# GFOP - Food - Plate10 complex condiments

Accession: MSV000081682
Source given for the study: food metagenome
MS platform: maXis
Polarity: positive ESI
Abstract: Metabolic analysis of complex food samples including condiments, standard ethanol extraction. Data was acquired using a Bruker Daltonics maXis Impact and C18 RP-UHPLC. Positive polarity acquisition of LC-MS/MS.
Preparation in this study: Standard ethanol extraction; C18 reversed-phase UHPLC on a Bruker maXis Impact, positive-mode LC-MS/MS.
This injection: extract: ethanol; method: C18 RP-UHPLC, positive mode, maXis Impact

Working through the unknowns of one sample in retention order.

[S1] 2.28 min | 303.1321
130.0638/5 C9H8N+ loss of C7H11NO4
137.0584/4 C8H9O2+ loss of C8H10N2O2
158.0596/4 C10H8NO+ loss of C6H11NO3
182.0777/5
195.0905/100 C13H11N2+ loss of C3H8O4
196.0934/15
206.0870/6
207.0920/13
225.1003/8 C14H13N2O+ loss of C2H6O3
285.1214/29 C16H17N2O3+ loss of H2O
286.1282/6
Annotation: [M+H]+ of C16H18N2O4; best candidate, uncertain: Aspergillspin B, OCC(O)C(O)CC(O)c1nccc2c1[nH]c1ccccc12. Likely class: Harmala alkaloids. Confidence 0.62.
Possible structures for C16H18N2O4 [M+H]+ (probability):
Aspergillspin B, OCC(O)C(O)CC(O)c1nccc2c1[nH]c1ccccc12, p=62%
something else, p=38%

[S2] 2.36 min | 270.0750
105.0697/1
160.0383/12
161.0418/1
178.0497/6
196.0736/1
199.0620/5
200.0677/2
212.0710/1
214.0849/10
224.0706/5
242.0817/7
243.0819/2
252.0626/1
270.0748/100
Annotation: Precursor loses C2H2O3 to 196.0736. Fragments with one fitting formula: 105.0697 C8H9+. No confident formula. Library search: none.

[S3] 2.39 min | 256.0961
116.0495/5 C8H6N+ loss of C7H8O3
120.0445/5 C7H6NO+ loss of C8H8O2
134.0587/6 C8H8NO+ loss of C7H6O2
135.0437/7
162.0536/18 C9H8NO2+ loss of C6H6O
241.0393/4
241.0741/7
256.0960/100 C15H14NO3+ precursor
Annotation: Ion C15H14NO3+, likely [M+H]+ of C15H13NO3; structure open. Confidence 0.86.
Possible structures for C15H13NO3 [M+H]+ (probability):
Oc1ccc(C2=NCCc3cc(O)c(O)cc32)cc1 (in silico), p=18%
3-(4-hydroxyphenyl)-2-methyl-2H-1,4-benzoxazin-7-ol, CC1Oc2cc(O)ccc2N=C1c1ccc(O)cc1, p=4%
something else, p=78%

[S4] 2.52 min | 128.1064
69.0720/3
84.0801/4 C5H10N+ loss of C2H4O
86.0969/43 C5H12N+ loss of C2H2O
87.0974/3
128.1054/100 C7H14NO+ precursor
Annotation: Ion formula probably C7H14NO+. The call may need more than this one scan. Confidence 0.83.
Possible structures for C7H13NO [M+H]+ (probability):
N-pent-4-enylacetamide, C=CCCCNC(C)=O, p=22%
something else, p=78%

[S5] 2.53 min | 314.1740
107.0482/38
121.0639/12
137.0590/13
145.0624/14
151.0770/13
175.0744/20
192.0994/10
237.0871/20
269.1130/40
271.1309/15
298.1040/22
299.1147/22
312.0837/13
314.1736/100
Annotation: Ion formula probably C19H24NO3+. The call may need more than this one scan.

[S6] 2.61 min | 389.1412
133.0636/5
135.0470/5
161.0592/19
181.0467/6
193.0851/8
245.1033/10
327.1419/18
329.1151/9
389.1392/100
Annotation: Ion formula C15H26NaO10+; adduct and structure open. This ion alone may not settle the call.

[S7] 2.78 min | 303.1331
144.1021/3
195.0906/100 C13H11N2+ loss of C3H8O4
196.0929/16
206.0844/5
207.0924/17
208.0978/5
209.0983/3
224.0907/3
225.1015/7 C14H13N2O+ loss of C2H6O3
226.1040/4
267.1095/6
285.1225/43 C16H17N2O3+ loss of H2O
286.1248/7
303.1322/6 C16H19N2O4+ precursor
Annotation: [M+H]+ of C16H18N2O4; best candidate, uncertain: Aspergillspin B, OCC(O)C(O)CC(O)c1nccc2c1[nH]c1ccccc12. Likely class: Harmala alkaloids. Confidence 0.63.
Possible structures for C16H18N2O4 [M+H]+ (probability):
Aspergillspin B, OCC(O)C(O)CC(O)c1nccc2c1[nH]c1ccccc12, p=63%
something else, p=37%

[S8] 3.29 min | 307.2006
112.0756/15 C6H10NO+ loss of C11H17NO2
122.0950/3
145.0650/4
150.1275/40 C10H16N+ loss of C7H11NO3
151.0403/5
151.1306/5
178.1215/100 C11H16NO+ loss of C6H11NO2
179.1246/11
193.0483/4
194.1153/9
222.1113/5 C12H16NO3+ loss of C5H11N
247.1803/7 C15H23N2O+ loss of C2H4O2
307.2010/4 C17H27N2O3+ precursor
Annotation: Ion formula probably C17H27N2O3+. Confidence 0.67.

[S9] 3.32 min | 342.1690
191.0848/7 C15H11+ loss of C5H13NO4
207.0785/6 C15H11O+ loss of C5H13NO3
209.0952/7 C15H13O+ loss of C5H11NO3
219.0793/11
222.0665/13 C15H10O2+•
237.0899/33 C16H13O2+ loss of C4H11NO2
265.0850/96 C17H13O3+ loss of C3H11NO
266.0891/19
282.0875/45 C17H14O4+•
283.0912/8
297.1108/100 C18H17O4+ loss of C2H7N
298.1148/15
299.1254/14 C18H19O4+ loss of C2H5N
342.1693/46 C20H24NO4+ precursor
Annotation: Ion formula C20H24NO4+; adduct and structure open. Likely class: Aporphines. Confidence 1.00.
Possible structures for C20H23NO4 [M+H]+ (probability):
Magnoflorine, COc1cc2c3c(c1[O-])-c1c(ccc(OC)c1O)CC3[N+](C)(C)CC2, p=30%
something else, p=70%

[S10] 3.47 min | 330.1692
109.0630/13
109.1002/30 C8H13+
121.0650/13 C8H9O+
123.1167/10 C9H15+
137.0592/38 C8H9O2+ loss of C11H15NO2
143.0476/19 C10H7O+ loss of C9H17NO3
151.0743/12 C9H11O2+ loss of C10H13NO2
151.1108/41 C10H15O+ loss of C9H9NO3
175.0755/24 C11H11O2+ loss of C8H13NO2
178.0859/10 C10H12NO2+ loss of C9H12O2
192.1011/100 C11H14NO2+ loss of C8H10O2
193.1032/14
202.0847/14 C12H12NO2+ loss of C7H12O2
330.1690/17 C19H24NO4+ precursor
Annotation: [M+H]+ of C19H23NO4; best candidate, uncertain: Reticuline, COc1ccc(CC2c3cc(O)c(OC)cc3CCN2C)cc1O. Likely class: Isoquinolines and derivatives. Confidence 0.66.
Possible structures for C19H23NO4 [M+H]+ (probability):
Reticuline, COc1ccc(CC2c3cc(O)c(OC)cc3CCN2C)cc1O, p=66%
COc1ccc(CC2c3cc(OC)c(O)cc3CCN2C)cc1O, p=9%
COc1ccc(CC2c3c(ccc(OC)c3O)CCN2C)cc1O, p=6%
COc1cc(CC2c3cc(O)c(OC)cc3CCN2C)ccc1O, p=5%
COc1ccc(CC2CN(C)Cc3cc(OC)c(O)cc32)cc1O, p=3%
something else, p=11%

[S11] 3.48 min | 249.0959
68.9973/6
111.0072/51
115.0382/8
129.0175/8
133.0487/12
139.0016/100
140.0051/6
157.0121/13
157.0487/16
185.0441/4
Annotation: Ion C10H17O7+, likely [M+H]+ of C10H16O7; structure open. Much of the strong signal is not assigned to this ion.

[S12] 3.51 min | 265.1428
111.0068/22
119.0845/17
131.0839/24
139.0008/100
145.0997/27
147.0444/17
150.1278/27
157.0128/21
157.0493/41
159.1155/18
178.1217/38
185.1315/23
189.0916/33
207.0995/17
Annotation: Ion C15H21O4+, likely [M+H]+ of C15H20O4; structure open.

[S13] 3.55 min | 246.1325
94.0653/13 C6H8N+ loss of C5H12O5
111.0075/26 C5H3O3+ loss of C6H17NO2
112.0757/33 C6H10NO+ loss of C5H10O4
128.0706/16 C6H10NO2+ loss of C5H10O3
133.0481/13 C5H9O4+ loss of C6H11NO
139.0008/67
157.0479/19 C7H9O4+ loss of C4H11NO
158.0810/36 C7H12NO3+ loss of C4H8O2
170.1166/22 C9H16NO2+ loss of C2H4O3
172.0968/100 C8H14NO3+ loss of C3H6O2
173.0981/14
186.0908/11
186.1123/44 C9H16NO3+ loss of C2H4O2
244.1508/14
Annotation: Ion C11H20NO5+, likely [M+H]+ of C11H19NO5; structure open. Likely class: Carboxylic acids and derivatives. Confidence 0.76.

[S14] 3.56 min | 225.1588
72.0809/4
86.0964/10 C5H12N+ loss of C7H9NO2
98.0598/62 C5H8NO+ loss of C7H13NO
99.0624/3
112.0751/100 C6H10NO+ loss of C6H11NO
113.0786/4
140.0705/7 C7H10NO2+ loss of C5H11N
154.0854/9 C8H12NO2+ loss of C4H9N
225.1584/55 C12H21N2O2+ precursor
Annotation: [M+H]+ of C12H20N2O2; best candidate, uncertain: 1-piperidin-1-yl-3-pyrrolidin-1-ylpropane-1,3-dione, O=C(CC(=O)N1CCCC1)N1CCCCC1. Confidence 0.61.
Possible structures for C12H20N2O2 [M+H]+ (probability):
1-piperidin-1-yl-3-pyrrolidin-1-ylpropane-1,3-dione, O=C(CC(=O)N1CCCC1)N1CCCCC1, p=61%
something else, p=39%

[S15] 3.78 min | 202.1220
131.0728/3
145.0873/14 C10H11N+•
146.0960/8 C10H12N+ loss of C3H4O
159.0672/7
173.0828/5
174.0906/100 C11H12NO+ loss of C2H4
175.0944/8
202.1219/17 C13H16NO+ precursor
Annotation: [M+H]+ of C13H15NO; best candidate, uncertain: 6-ethoxy-2,4-dimethylquinoline, CCOc1ccc2nc(C)cc(C)c2c1. Likely class: Quinolines and derivatives. Confidence 0.53.
Possible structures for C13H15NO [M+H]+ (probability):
6-ethoxy-2,4-dimethylquinoline, CCOc1ccc2nc(C)cc(C)c2c1, p=53%
something else, p=47%
